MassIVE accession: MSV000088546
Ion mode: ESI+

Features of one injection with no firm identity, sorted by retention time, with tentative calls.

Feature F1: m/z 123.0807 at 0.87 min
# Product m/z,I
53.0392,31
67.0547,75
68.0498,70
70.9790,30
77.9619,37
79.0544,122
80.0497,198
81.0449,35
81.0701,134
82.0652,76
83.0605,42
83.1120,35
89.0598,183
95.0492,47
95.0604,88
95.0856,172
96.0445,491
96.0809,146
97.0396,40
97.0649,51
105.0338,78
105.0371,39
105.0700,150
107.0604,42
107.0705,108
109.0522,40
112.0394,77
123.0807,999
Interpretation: Losses from the precursor: H2O to 105.0700, CO to 95.0856, C2H2O to 81.0701. Ion formula C8H11O+; adduct and structure open.

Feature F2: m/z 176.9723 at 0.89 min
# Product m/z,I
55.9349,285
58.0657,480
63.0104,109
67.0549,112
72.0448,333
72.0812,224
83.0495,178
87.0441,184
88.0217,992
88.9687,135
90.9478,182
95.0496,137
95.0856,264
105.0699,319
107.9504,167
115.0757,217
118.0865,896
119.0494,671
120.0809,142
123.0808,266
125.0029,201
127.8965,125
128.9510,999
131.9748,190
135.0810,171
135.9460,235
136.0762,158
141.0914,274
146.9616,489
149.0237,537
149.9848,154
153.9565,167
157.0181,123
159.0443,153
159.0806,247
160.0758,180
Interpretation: Reads as iron adduct ion (FeC3H7NO4+). A better scan would help confirm this.

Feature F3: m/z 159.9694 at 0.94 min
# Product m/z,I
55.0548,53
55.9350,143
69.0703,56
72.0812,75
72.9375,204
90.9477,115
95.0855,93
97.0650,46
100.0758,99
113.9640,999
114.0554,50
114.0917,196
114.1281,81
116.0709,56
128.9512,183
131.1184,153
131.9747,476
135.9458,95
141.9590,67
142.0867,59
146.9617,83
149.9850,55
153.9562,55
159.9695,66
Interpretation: Likely inorganic or metal-containing ion.
